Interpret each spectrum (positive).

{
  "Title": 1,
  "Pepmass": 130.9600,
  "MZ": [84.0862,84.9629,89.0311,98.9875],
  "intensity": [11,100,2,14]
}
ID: Reads as inorganic or metal-containing ion. Confidence 0.65. It comes off at 96 s.

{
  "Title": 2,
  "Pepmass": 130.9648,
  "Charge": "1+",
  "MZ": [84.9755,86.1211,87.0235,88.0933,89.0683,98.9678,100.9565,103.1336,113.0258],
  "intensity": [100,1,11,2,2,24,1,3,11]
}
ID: Reads as inorganic or metal-containing ion. A better scan would help confirm this. Confidence 0.73. It comes off at 87 s.

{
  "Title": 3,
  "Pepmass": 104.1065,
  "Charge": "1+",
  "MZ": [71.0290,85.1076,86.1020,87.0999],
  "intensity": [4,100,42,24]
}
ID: Best ion formula, uncertain: C5H14NO+. Much of the strong signal is not assigned to this ion. It comes off at 112 s.

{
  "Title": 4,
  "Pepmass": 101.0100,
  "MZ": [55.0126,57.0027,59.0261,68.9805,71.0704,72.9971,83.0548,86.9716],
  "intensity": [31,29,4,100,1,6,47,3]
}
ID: Reads as inorganic or metal-containing ion. A better scan would help confirm this. Confidence 0.78. It comes off at 87 s.

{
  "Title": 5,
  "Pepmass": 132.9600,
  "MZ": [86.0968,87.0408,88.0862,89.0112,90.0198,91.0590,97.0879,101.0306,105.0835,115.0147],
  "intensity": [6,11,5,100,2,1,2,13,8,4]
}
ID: Reads as inorganic or metal-containing ion. A better scan would help confirm this. Confidence 0.78. It comes off at 15 s.

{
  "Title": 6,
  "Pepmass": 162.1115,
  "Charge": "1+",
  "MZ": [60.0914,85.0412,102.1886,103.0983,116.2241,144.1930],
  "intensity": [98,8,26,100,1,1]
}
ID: Best ion formula, uncertain: C7H16NO3+. A better scan would help confirm this. Much of the strong signal is not assigned to this ion. It comes off at 128 s.

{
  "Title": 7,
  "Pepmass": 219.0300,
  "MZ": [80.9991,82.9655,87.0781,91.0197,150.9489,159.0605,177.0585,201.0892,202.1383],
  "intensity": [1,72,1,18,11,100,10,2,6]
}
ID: Reads as inorganic or metal-containing ion. A better scan would help confirm this. Confidence 0.78. It comes off at 105 s.

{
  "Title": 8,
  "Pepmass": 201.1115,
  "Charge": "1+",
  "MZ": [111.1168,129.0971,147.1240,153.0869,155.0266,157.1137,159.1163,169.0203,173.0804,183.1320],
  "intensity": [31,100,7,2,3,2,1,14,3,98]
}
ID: Best ion formula, uncertain: C10H17O4+. A better scan would help confirm this. Much of the strong signal is not assigned to this ion. It comes off at 81 s.

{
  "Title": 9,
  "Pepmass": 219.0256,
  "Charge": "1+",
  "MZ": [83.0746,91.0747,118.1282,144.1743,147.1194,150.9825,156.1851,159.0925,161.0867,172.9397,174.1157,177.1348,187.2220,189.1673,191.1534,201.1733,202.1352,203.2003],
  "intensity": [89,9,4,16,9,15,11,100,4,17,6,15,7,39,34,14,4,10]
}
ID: Reads as inorganic or metal-containing ion. A better scan would help confirm this. Confidence 0.77. It comes off at 124 s.

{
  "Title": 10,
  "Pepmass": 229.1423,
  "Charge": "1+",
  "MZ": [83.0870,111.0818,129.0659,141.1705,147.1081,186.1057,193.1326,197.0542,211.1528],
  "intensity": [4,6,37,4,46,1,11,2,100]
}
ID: Best ion formula, uncertain: C12H21O4+. A better scan would help confirm this. Much of the strong signal is not assigned to this ion. It comes off at 7 s.

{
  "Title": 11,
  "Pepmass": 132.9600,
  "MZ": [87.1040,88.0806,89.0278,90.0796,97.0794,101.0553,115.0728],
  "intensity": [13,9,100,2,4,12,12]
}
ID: Reads as inorganic or metal-containing ion. A better scan would help confirm this. Confidence 0.78. It comes off at 75 s.

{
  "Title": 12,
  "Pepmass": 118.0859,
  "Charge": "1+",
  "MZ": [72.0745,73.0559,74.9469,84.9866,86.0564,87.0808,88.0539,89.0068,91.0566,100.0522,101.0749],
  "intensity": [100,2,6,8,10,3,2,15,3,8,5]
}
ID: Best ion formula, uncertain: C5H12NO2+. A better scan would help confirm this. Much of the strong signal is not assigned to this ion. It comes off at 86 s.

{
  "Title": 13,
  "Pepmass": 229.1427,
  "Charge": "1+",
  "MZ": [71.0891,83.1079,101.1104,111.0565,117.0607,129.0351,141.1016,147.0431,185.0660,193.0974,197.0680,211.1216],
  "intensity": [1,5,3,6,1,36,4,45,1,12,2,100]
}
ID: Best ion formula, uncertain: C12H21O4+. A better scan would help confirm this. Much of the strong signal is not assigned to this ion. It comes off at 48 s.

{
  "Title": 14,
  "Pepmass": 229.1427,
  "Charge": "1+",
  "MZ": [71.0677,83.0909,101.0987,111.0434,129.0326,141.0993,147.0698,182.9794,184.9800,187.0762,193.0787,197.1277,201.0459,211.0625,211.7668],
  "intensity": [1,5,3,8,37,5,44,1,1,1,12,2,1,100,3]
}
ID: Best ion formula, uncertain: C12H21O4+. A better scan would help confirm this. Much of the strong signal is not assigned to this ion. It comes off at 80 s.

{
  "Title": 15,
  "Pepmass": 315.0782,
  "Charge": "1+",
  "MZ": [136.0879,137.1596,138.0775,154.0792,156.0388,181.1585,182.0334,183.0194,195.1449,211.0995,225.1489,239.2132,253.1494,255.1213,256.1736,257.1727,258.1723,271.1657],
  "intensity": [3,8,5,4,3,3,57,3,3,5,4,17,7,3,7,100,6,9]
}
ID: Best ion formula, uncertain: C10H16N2NaO8+. A better scan would help confirm this. Much of the strong signal is not assigned to this ion. It comes off at 119 s.

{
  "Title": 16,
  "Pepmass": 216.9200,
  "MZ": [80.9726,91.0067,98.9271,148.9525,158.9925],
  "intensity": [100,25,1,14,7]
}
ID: Reads as inorganic or metal-containing ion. A better scan would help confirm this. Confidence 0.78. It comes off at 105 s.

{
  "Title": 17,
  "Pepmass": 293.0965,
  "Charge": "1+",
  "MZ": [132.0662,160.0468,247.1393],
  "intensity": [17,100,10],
  "ion": ["C5H10NO3+ (C5H7NO5 lost)","",""]
}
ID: Likely EDTA, O=C(O)CN(CCN(CC(=O)O)CC(=O)O)CC(=O)O (C10H16N2O8, [M+H]+). A better scan would help confirm this. Confidence 0.84. It comes off at 118 s.
Candidates for C10H16N2O8 [M+H]+, with the chance of each: EDTA, O=C(O)CN(CCN(CC(=O)O)CC(=O)O)CC(=O)O 0.84; not listed 0.16

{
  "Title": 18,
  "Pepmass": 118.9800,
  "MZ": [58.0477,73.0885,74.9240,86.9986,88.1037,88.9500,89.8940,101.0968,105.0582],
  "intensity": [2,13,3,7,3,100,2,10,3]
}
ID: Reads as inorganic or metal-containing ion. A better scan would help confirm this. Confidence 0.78. It comes off at 35 s.

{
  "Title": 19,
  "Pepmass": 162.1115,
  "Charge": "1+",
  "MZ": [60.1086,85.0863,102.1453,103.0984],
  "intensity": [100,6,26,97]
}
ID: Best ion formula, uncertain: C7H16NO3+. A better scan would help confirm this. Much of the strong signal is not assigned to this ion. It comes off at 111 s.

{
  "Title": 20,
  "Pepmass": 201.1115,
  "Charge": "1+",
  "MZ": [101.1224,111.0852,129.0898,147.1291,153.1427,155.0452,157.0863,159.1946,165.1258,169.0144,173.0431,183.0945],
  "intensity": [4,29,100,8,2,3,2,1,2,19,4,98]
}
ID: Best ion formula, uncertain: C10H17O4+. A better scan would help confirm this. Much of the strong signal is not assigned to this ion. It comes off at 48 s.

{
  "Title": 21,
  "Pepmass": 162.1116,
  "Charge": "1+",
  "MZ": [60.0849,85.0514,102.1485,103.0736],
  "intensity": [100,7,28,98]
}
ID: Best ion formula, uncertain: C7H16NO3+. A better scan would help confirm this. Much of the strong signal is not assigned to this ion. It comes off at 111 s.

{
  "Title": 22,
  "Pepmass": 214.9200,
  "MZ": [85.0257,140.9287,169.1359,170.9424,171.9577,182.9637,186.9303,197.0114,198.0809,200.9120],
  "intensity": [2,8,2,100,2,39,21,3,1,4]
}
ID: Reads as inorganic or metal-containing ion. Confidence 0.80. It comes off at 93 s.

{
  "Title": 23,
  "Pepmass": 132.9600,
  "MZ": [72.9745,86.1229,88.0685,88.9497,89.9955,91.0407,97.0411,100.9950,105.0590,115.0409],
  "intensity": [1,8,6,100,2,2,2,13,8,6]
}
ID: Reads as inorganic or metal-containing ion. A better scan would help confirm this. Confidence 0.78. It comes off at 35 s.

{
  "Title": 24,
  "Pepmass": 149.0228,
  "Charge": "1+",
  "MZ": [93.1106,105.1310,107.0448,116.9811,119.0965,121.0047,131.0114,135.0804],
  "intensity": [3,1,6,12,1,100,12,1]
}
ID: Best ion formula, uncertain: C8H5O3+. A better scan would help confirm this. Much of the strong signal is not assigned to this ion. It comes off at 53 s.

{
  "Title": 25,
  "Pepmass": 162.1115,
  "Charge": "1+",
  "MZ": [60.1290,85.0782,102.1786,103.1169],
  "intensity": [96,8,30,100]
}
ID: Best ion formula, uncertain: C7H16NO3+. This ion alone may not settle the call. Much of the strong signal is not assigned to this ion. It comes off at 122 s.

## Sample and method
Sample origin: Homo sapiens
Mass spectrometer: LTQ Orbitrap Velos (Thermo Scientific)
This injection: material: maternal plasma
Data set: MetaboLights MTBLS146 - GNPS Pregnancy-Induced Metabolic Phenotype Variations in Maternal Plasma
Keywords: Homo sapiens
Accession: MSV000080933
